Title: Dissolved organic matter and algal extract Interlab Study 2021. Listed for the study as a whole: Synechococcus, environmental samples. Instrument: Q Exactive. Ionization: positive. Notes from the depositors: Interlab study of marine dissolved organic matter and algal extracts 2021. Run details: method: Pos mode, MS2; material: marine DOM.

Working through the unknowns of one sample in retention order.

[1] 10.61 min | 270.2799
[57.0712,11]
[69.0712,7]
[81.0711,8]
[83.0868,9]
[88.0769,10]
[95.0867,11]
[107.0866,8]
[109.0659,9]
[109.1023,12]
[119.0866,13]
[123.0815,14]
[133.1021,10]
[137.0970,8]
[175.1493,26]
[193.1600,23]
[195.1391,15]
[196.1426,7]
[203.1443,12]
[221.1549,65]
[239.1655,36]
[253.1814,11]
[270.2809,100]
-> Ion formula C17H36NO+; adduct and structure open. Another ion of the same compound would help confirm this.

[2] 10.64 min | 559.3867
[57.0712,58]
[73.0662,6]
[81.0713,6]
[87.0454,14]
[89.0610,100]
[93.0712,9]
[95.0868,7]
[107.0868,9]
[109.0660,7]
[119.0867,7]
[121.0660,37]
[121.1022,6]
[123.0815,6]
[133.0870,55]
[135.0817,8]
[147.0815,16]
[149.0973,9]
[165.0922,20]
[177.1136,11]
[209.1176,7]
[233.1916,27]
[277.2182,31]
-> [M+H]+ of C30H54O9; best candidate, uncertain: Anapoe-X-114, CC(C)(C)CC(C)(C)c1ccc(OCCOCCOCCOCCOCCOCCOCCOCCO)cc1. Class: Benzene and substituted derivatives. Confidence 0.69.
Peak formulas, by exact mass: 57.0712 C4H9+; 73.0662 C4H9O+; 81.0713 C6H9+; 87.0454 C4H7O2+; 89.0610 C4H9O2+; 93.0712 C7H9+; 95.0868 C7H11+; 107.0868 C8H11+; 109.0660 C7H9O+; 119.0867 C9H11+; 121.0660 C8H9O+; 147.0815 C10H11O+; 149.0973 C10H13O+; 165.0922 C10H13O2+; 177.1136 C8H17O4+; 233.1916 C16H25O+; 277.2182 C18H29O2+
Structure candidates for C30H54O9 [M+H]+, most likely first: 69% Anapoe-X-114, CC(C)(C)CC(C)(C)c1ccc(OCCOCCOCCOCCOCCOCCOCCOCCO)cc1; 31% something else

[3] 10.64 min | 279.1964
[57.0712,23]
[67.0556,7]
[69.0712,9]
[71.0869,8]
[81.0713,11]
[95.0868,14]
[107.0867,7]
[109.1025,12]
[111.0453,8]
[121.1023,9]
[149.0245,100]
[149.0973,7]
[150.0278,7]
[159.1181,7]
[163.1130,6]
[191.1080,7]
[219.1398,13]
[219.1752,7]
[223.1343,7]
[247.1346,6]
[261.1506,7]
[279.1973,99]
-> Ion formula C17H27O3+; adduct and structure open.

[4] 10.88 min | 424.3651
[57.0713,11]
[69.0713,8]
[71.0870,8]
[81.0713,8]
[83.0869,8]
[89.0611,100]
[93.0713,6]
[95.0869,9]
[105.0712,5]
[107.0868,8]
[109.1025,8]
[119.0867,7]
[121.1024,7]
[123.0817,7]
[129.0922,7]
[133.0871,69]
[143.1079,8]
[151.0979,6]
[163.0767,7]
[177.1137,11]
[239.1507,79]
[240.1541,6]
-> [M+NH4]+ of C22H46O6; probably Laureth-5, CCCCCCCCCCCCOCCOCCOCCOCCOCCO or a near isomer. Class: Organooxygen compounds. Confidence 0.76.
Peak formulas, by exact mass: 57.0713 C4H9+; 69.0713 C5H9+; 71.0870 C5H11+; 81.0713 C6H9+; 83.0869 C6H11+; 93.0713 C7H9+; 95.0869 C7H11+; 105.0712 C8H9+; 107.0868 C8H11+; 109.1025 C8H13+; 119.0867 C9H11+; 129.0922 C7H13O2+; 143.1079 C8H15O2+; 151.0979 C6H15O4+; 239.1507 C10H23O6+
Structure candidates for C22H46O6 [M+NH4]+, most likely first: 34% Laureth-5, CCCCCCCCCCCCOCCOCCOCCOCCOCCO; 17% CCCCCCCCCCC(C)OCCOCCOCCOCCOCCO; 49% something else

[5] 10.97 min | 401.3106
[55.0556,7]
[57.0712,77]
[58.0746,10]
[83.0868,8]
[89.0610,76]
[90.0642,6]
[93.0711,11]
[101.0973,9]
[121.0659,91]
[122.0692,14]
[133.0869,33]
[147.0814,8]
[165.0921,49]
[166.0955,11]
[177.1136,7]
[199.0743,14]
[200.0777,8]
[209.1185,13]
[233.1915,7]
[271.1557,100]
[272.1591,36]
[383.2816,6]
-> [M+NH4]+ of C22H38O5, probably Triton X-45(n=4), CC(C)(C)CC(C)(C)c1ccc(OCCOCCOCCOCCO)cc1. Class: Benzene and substituted derivatives. The selected precursor is its M+1 isotope peak. Confidence 0.72.

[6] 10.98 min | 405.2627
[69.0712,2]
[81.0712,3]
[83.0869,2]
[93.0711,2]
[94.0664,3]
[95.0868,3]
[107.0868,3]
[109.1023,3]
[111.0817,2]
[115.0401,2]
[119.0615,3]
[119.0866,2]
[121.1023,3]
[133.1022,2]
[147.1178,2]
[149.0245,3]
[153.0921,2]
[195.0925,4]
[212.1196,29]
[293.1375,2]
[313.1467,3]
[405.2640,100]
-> Ion formula probably C22H38NaO5+. Confidence 0.75.
Peak formulas, by exact mass: 69.0712 C5H9+; 81.0712 C6H9+; 83.0869 C6H11+; 93.0711 C7H9+; 95.0868 C7H11+; 107.0868 C8H11+; 109.1023 C8H13+; 111.0817 C7H11O+; 115.0401 C5H7O3+; 119.0866 C9H11+; 147.1178 C11H15+; 149.0245 C8H5O3+; 153.0921 C9H13O2+; 293.1375 C14H22NaO5+; 405.2640 C22H38NaO5+ (precursor)

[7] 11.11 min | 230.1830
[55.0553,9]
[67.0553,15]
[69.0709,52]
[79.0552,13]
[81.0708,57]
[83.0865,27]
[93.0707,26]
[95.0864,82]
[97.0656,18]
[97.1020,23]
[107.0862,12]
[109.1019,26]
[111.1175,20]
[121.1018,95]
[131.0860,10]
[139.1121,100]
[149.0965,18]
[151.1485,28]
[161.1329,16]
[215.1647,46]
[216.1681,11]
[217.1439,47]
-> Ion formula probably C13H25O3+. The selected precursor is its M+1 isotope peak. Confidence 0.63.

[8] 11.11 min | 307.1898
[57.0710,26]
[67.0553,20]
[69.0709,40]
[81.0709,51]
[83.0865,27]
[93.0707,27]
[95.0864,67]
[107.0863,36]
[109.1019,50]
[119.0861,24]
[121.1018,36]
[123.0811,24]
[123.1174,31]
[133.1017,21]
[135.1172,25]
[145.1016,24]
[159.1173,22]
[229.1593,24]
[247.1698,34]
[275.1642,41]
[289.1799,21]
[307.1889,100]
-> Tentative formulas, best first: C16H28NaO4+, score 0.15. Precursor loses H2O to 289.1799, CH4O to 275.1642, C2H4O2 to 247.1698. Fragments with one fitting formula: 159.1173 C12H15+, 135.1172 C10H15+, 123.1174 C9H15+, 119.0861 C9H11+, 109.1019 C8H13+, 107.0863 C8H11+, 95.0864 C7H11+, 93.0707 C7H9+, 83.0865 C6H11+, 81.0709 C6H9+, 69.0709 C5H9+, 67.0553 C5H7+, 57.0710 C4H9+.

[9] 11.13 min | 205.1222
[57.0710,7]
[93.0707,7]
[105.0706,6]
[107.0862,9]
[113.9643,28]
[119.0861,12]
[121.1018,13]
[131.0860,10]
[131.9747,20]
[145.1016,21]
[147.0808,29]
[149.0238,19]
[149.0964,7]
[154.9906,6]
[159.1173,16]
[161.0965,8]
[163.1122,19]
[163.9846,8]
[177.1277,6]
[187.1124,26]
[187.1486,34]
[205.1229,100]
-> Ion formula probably C13H17O2+. This scan alone may not settle the call. Confidence 0.78.
Peak formulas, by exact mass: 57.0710 C4H9+; 93.0707 C7H9+; 105.0706 C8H9+; 107.0862 C8H11+; 119.0861 C9H11+; 131.0860 C10H11+; 147.0808 C10H11O+; 149.0964 C10H13O+; 159.1173 C12H15+; 161.0965 C11H13O+; 163.1122 C11H15O+; 187.1124 C13H15O+; 205.1229 C13H17O2+ (precursor)

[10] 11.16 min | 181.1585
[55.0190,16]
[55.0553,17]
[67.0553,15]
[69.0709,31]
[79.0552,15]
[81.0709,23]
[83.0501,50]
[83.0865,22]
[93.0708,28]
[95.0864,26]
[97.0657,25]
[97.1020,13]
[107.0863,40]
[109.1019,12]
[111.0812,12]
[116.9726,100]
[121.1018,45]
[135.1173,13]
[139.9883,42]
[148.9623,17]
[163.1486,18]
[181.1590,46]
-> Ion formula C12H21O+; adduct and structure open. Confidence 1.00.
Peak formulas, by exact mass: 55.0190 C3H3O+; 55.0553 C4H7+; 67.0553 C5H7+; 69.0709 C5H9+; 79.0552 C6H7+; 81.0709 C6H9+; 83.0501 C5H7O+; 83.0865 C6H11+; 93.0708 C7H9+; 95.0864 C7H11+; 97.0657 C6H9O+; 97.1020 C7H13+; 107.0863 C8H11+; 109.1019 C8H13+; 111.0812 C7H11O+; 135.1173 C10H15+; 163.1486 C12H19+; 181.1590 C12H21O+ (precursor)

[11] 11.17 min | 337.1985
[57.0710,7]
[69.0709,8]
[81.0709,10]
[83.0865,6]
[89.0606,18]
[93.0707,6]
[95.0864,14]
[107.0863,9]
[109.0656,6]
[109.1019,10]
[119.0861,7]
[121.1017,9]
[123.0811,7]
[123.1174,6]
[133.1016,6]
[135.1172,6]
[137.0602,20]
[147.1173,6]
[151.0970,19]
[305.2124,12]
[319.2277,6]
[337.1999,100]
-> Ion formula probably C17H30NaO5+. Another ion of the same compound would help confirm this. Confidence 0.55.
Peak formulas, by exact mass: 57.0710 C4H9+; 69.0709 C5H9+; 81.0709 C6H9+; 83.0865 C6H11+; 93.0707 C7H9+; 95.0864 C7H11+; 107.0863 C8H11+; 109.0656 C7H9O+; 109.1019 C8H13+; 119.0861 C9H11+; 123.1174 C9H15+; 135.1172 C10H15+; 137.0602 C8H9O2+; 147.1173 C11H15+; 151.0970 C6H15O4+; 337.1999 C17H30NaO5+ (precursor)

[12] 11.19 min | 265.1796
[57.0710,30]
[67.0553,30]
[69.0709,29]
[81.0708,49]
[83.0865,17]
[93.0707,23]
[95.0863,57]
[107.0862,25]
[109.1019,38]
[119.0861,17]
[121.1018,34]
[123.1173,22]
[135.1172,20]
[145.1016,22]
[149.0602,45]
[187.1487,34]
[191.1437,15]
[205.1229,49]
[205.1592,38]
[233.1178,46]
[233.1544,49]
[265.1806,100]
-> Ion formula probably C16H25O3+. This scan alone may not settle the call. Confidence 0.80.
Peak formulas, by exact mass: 57.0710 C4H9+; 67.0553 C5H7+; 69.0709 C5H9+; 81.0708 C6H9+; 83.0865 C6H11+; 93.0707 C7H9+; 95.0863 C7H11+; 107.0862 C8H11+; 109.1019 C8H13+; 119.0861 C9H11+; 123.1173 C9H15+; 135.1172 C10H15+; 149.0602 C9H9O2+; 187.1487 C14H19+; 191.1437 C13H19O+; 205.1229 C13H17O2+; 233.1544 C15H21O2+; 265.1806 C16H25O3+ (precursor)

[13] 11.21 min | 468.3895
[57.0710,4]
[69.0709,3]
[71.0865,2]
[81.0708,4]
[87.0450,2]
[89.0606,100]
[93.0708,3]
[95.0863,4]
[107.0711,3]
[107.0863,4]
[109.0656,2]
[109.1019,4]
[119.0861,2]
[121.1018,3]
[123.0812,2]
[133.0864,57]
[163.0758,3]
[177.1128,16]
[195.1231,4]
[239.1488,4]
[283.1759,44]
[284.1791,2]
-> C24H54NO7+; most likely C24H50O7 as [M+NH4]+. No structure assigned. Confidence 0.81.
Peak formulas, by exact mass: 95.0863 C7H11+; 109.1019 C8H13+
Structure candidates for C24H50O7 [M+NH4]+, most likely first: 38% Hexaethylene glycol monododecyl ether, CCCCCCCCCCCCOCCOCCOCCOCCOCCOCCO; 5% CCCCCCCCCCC(C)OCCOCCOCCOCCOCCOCCO (in silico); 57% something else

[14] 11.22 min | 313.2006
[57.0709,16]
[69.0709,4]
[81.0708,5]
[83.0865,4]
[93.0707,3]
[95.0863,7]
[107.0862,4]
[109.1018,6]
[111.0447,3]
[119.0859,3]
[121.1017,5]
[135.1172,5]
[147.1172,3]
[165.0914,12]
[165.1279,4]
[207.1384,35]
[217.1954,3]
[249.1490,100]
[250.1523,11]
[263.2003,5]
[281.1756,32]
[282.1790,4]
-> C17H29O5+; most likely C17H28O5 as [M+H]+. No structure assigned.

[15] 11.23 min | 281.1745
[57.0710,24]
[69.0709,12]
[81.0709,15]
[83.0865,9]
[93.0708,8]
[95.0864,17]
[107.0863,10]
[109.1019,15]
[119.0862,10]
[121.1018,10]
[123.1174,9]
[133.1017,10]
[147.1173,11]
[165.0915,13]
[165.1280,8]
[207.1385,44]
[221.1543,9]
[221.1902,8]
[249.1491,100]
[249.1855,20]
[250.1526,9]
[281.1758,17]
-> Ion formula probably C14H26NaO4+. Confidence 0.78.
Peak formulas, by exact mass: 57.0710 C4H9+; 69.0709 C5H9+; 81.0709 C6H9+; 83.0865 C6H11+; 93.0708 C7H9+; 95.0864 C7H11+; 107.0863 C8H11+; 109.1019 C8H13+; 119.0862 C9H11+; 123.1174 C9H15+; 147.1173 C11H15+; 165.1280 C11H17O+; 207.1385 C13H19O2+; 221.1543 C14H21O2+; 249.1491 C13H22NaO3+; 281.1758 C14H26NaO4+ (precursor)

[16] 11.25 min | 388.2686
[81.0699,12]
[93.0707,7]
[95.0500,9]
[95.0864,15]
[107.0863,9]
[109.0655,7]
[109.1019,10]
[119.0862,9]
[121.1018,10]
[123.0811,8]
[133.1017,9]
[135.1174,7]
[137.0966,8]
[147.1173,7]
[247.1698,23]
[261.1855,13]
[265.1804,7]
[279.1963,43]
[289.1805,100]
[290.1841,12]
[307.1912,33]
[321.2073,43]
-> C20H38NO6+; most likely C20H34O6 as [M+NH4]+. No structure assigned.

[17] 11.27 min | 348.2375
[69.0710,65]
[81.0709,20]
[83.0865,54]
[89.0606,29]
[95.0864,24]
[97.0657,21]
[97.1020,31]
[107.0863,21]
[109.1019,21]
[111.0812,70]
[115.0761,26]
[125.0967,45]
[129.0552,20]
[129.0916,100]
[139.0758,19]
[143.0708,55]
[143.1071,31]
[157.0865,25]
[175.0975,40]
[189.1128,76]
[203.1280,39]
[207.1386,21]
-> C17H34NO6+; most likely C17H30O6 as [M+NH4]+. No structure assigned. Confidence 0.71.
Peak formulas, by exact mass: 69.0710 C5H9+; 81.0709 C6H9+; 83.0865 C6H11+; 89.0606 C4H9O2+; 95.0864 C7H11+; 97.0657 C6H9O+; 97.1020 C7H13+; 107.0863 C8H11+; 109.1019 C8H13+; 111.0812 C7H11O+; 115.0761 C6H11O2+; 125.0967 C8H13O+; 129.0552 C6H9O3+; 129.0916 C7H13O2+; 139.0758 C8H11O2+; 143.0708 C7H11O3+; 143.1071 C8H15O2+; 157.0865 C8H13O3+; 175.0975 C8H15O4+; 189.1128 C9H17O4+

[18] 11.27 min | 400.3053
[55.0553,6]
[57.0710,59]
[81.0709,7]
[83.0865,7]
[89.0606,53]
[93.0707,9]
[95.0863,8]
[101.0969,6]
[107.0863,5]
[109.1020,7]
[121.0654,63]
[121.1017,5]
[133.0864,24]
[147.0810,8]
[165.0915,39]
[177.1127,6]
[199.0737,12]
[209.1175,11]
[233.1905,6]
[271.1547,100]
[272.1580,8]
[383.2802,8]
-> Ion formula C22H42NO5+; adduct and structure open. Class: Benzene and substituted derivatives. Confidence 1.00.
Peak formulas, by exact mass: 55.0553 C4H7+; 57.0710 C4H9+; 81.0709 C6H9+; 83.0865 C6H11+; 93.0707 C7H9+; 95.0863 C7H11+; 101.0969 C6H13O+; 107.0863 C8H11+; 109.1020 C8H13+; 121.0654 C8H9O+; 147.0810 C10H11O+; 165.0915 C10H13O2+; 383.2802 C22H39O5+

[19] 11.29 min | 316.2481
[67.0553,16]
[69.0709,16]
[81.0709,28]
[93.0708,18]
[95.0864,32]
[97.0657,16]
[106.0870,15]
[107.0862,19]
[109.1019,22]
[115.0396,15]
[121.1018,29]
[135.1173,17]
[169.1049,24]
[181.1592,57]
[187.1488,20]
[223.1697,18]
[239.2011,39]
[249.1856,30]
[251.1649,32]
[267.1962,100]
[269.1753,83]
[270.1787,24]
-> C17H34NO4+; most likely C17H30O4 as [M+NH4]+. No structure assigned. Confidence 0.94.
Peak formulas, by exact mass: 67.0553 C5H7+; 69.0709 C5H9+; 81.0709 C6H9+; 93.0708 C7H9+; 95.0864 C7H11+; 97.0657 C6H9O+; 107.0862 C8H11+; 109.1019 C8H13+; 115.0396 C5H7O3+; 135.1173 C10H15+; 181.1592 C12H21O+; 187.1488 C14H19+

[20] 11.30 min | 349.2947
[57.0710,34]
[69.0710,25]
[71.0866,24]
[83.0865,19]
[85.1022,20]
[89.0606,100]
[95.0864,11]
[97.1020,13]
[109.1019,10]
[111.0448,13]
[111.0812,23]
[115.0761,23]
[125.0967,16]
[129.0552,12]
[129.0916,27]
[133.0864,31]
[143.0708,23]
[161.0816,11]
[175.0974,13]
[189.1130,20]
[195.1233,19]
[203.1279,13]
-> Ion formula probably C19H41O5+. This scan alone may not settle the call. Confidence 0.69.
Peak formulas, by exact mass: 57.0710 C4H9+; 69.0710 C5H9+; 71.0866 C5H11+; 83.0865 C6H11+; 85.1022 C6H13+; 95.0864 C7H11+; 97.1020 C7H13+; 109.1019 C8H13+; 111.0448 C6H7O2+; 111.0812 C7H11O+; 115.0761 C6H11O2+; 125.0967 C8H13O+; 129.0552 C6H9O3+; 129.0916 C7H13O2+; 143.0708 C7H11O3+; 161.0816 C7H13O4+; 175.0974 C8H15O4+; 189.1130 C9H17O4+; 195.1233 C8H19O5+
Structure candidates for C19H40O5 [M+H]+, most likely first: 27% 2-[2-[2-(2-undecoxyethoxy)ethoxy]ethoxy]ethanol, CCCCCCCCCCCOCCOCCOCCOCCO; 73% something else

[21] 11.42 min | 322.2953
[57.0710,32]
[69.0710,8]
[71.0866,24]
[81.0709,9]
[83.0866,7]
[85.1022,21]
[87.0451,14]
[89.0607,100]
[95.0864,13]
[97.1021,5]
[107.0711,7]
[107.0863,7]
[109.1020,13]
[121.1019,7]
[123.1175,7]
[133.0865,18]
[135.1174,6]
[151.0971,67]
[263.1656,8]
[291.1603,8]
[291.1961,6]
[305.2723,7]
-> Tentatively 2-[2-(2-undecoxyethoxy)ethoxy]ethanol, CCCCCCCCCCCOCCOCCOCCO or a related isomer (C17H36O4, [M+NH4]+). Class: Organooxygen compounds. Confidence 0.68.
Peak formulas, by exact mass: 57.0710 C4H9+; 69.0710 C5H9+; 71.0866 C5H11+; 81.0709 C6H9+; 83.0866 C6H11+; 85.1022 C6H13+; 87.0451 C4H7O2+; 95.0864 C7H11+; 97.1021 C7H13+; 107.0711 C4H11O3+; 107.0863 C8H11+; 109.1020 C8H13+; 123.1175 C9H15+; 135.1174 C10H15+; 151.0971 C6H15O4+; 305.2723 C17H37O4+
Structure candidates for C17H36O4 [M+NH4]+, most likely first: 68% 2-[2-(2-undecoxyethoxy)ethoxy]ethanol, CCCCCCCCCCCOCCOCCOCCO; 32% something else

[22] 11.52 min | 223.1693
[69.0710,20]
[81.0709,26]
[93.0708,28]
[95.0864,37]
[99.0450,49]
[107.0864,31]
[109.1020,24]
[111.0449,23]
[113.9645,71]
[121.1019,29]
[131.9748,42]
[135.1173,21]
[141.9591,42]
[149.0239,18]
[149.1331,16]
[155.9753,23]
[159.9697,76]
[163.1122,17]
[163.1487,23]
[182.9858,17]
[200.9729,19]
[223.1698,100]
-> Ion formula probably C14H23O2+. The call may need more than this one scan. Confidence 0.81.
Peak formulas, by exact mass: 69.0710 C5H9+; 81.0709 C6H9+; 93.0708 C7H9+; 95.0864 C7H11+; 99.0450 C5H7O2+; 107.0864 C8H11+; 109.1020 C8H13+; 111.0449 C6H7O2+; 135.1173 C10H15+; 149.1331 C11H17+; 163.1122 C11H15O+; 163.1487 C12H19+; 223.1698 C14H23O2+ (precursor)
